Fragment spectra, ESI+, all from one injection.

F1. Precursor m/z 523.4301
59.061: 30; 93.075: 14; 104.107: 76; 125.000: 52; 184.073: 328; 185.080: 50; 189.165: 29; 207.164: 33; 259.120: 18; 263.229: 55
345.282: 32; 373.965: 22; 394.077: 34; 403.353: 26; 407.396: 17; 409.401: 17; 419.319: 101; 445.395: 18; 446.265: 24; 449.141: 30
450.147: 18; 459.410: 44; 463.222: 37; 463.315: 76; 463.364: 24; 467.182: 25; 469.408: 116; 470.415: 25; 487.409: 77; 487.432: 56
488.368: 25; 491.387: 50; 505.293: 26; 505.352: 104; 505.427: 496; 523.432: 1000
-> Losses from the precursor: 2 H2O to 487.409. Small ions: 104.107 C5H14NO+, 59.061 C2H7N2+. Elutes at 2.2 min.

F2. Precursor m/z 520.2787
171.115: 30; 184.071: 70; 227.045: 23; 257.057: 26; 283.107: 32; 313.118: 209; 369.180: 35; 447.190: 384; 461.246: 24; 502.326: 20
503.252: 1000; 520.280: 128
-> Losses from the precursor: NH3 to 503.252. Ranked ion formulas (unconfirmed): C30H38N3O5+ (87% of fragment height); C25H43N3NaO5S+ (91% of fragment height). If C30H38N3O5+: fragment formulas: 503.252 C30H35N2O5+, 447.190 C26H27N2O5+, 313.118 C17H17N2O4+, 184.071 C7H10N3O3+. Elutes at 2.0 min.

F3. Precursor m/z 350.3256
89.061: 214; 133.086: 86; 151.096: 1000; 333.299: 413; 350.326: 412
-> Tentatively 2-[2-(2-tridecoxyethoxy)ethoxy]ethanol, CCCCCCCCCCCCCOCCOCCOCCO or a related isomer (C19H40O4, [M+NH4]+). Elutes at 2.2 min.
Candidates for C19H40O4 [M+NH4]+, with the chance of each: 2-[2-(2-tridecoxyethoxy)ethoxy]ethanol, CCCCCCCCCCCCCOCCOCCOCCO (0.51); not listed (0.49)
Fragment ions: 350.326 C19H44NO4+ precursor; 333.299 C19H41O4+ (loss of NH3); 151.096 C6H15O4+ (loss of C13H29N)

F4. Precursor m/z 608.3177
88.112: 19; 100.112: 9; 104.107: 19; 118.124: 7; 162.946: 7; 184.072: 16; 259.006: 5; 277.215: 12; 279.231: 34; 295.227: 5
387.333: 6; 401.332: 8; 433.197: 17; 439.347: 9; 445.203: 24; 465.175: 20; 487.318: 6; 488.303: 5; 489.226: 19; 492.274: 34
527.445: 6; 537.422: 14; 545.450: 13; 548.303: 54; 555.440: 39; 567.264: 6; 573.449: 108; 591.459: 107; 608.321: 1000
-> Small ions: 118.124 C6H16NO+, 104.107 C5H14NO+, 100.112 C6H14N+, 88.112 C5H14N+. Elutes at 2.0 min.

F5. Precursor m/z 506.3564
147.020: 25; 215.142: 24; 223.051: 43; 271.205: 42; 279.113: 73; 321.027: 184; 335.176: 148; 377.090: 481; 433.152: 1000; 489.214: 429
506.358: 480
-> Tentative composition C26H53NO6P+. Some main peaks are unassigned, so the spectrum may be mixed. Elutes at 2.0 min.

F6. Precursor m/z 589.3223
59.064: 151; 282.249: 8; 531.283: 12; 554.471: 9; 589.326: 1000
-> Tentative composition C35H45N2O6+. Another ion of the same compound would help confirm this. Elutes at 2.5 min.

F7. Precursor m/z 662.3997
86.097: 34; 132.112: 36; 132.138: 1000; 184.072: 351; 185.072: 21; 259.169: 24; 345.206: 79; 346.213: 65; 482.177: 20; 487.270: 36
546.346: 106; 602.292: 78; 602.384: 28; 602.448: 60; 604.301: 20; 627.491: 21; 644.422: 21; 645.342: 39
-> Small ions: 132.138 C7H18NO+. Ranked ion formulas (unconfirmed): C40H56NO7+ (64% of fragment height). Elutes at 2.2 min.

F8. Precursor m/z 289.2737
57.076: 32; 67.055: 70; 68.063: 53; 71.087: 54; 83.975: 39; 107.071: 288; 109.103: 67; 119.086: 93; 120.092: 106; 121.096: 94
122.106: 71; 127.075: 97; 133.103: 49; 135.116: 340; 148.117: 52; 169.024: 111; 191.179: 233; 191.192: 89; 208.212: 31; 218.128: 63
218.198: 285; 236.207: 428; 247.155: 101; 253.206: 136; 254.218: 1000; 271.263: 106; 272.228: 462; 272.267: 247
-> No annotation. Elutes at 2.2 min.

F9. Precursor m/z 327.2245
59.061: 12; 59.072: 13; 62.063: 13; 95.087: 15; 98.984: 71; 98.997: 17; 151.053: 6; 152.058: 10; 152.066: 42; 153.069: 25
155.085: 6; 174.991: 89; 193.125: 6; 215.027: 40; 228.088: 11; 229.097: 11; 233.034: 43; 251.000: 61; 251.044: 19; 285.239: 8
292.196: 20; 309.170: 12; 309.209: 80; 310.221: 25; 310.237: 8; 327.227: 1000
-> Small ions: 59.061 C2H7N2+. Elutes at 2.5 min.

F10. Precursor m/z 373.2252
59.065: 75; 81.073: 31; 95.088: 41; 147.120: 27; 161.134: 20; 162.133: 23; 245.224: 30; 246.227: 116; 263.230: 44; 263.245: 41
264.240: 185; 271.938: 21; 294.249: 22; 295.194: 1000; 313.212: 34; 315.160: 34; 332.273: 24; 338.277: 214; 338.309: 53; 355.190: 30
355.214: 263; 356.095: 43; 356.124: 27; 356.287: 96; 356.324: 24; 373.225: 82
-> Ranked ion formulas (unconfirmed): C17H33N4O3S+ (42% of fragment height). Elutes at 2.2 min.

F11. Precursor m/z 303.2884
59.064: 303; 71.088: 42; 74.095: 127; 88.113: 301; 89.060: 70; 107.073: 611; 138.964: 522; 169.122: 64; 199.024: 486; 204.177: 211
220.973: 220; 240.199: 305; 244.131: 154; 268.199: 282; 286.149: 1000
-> Composition C18H39O3+; not identified further. Another ion of the same compound would help confirm this. Elutes at 2.8 min.

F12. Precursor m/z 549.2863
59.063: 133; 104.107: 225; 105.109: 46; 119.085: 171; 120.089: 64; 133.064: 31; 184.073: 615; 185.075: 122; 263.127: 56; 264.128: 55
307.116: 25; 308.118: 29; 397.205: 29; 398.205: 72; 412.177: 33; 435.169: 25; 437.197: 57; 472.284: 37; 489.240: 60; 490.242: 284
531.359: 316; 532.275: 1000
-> Small ions: 119.085 C9H11+, 104.107 C5H14NO+. Elutes at 1.9 min.

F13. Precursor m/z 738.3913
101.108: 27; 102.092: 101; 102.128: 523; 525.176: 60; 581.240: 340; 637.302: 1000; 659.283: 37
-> Small ions: 102.128 C6H16N+, 102.092 C5H12NO+. Elutes at 2.6 min.

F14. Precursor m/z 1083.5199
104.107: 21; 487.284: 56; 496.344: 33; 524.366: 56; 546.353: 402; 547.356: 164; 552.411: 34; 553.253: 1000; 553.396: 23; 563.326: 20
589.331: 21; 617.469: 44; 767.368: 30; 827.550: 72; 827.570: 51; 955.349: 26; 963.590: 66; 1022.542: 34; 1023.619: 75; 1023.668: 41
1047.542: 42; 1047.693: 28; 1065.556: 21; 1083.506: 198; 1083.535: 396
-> Tentative composition C66H76NaO12+. Another ion of the same compound would help confirm this. Some main peaks are unassigned, so the spectrum may be mixed. Elutes at 2.2 min.

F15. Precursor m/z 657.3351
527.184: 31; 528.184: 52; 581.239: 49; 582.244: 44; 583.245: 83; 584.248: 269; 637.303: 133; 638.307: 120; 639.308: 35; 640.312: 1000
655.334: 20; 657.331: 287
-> Losses from the precursor: NH3 to 640.312. Ranked ion formulas (unconfirmed): C35H49N2O10+ (58% of fragment height). Elutes at 2.6 min.

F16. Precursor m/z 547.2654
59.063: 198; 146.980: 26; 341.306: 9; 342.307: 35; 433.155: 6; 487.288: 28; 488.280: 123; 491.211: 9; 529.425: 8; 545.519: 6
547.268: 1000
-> Tentative composition C25H45N2O7P2+. Another ion of the same compound would help confirm this. Elutes at 2.1 min.

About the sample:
Run type: pooled QC
Dataset: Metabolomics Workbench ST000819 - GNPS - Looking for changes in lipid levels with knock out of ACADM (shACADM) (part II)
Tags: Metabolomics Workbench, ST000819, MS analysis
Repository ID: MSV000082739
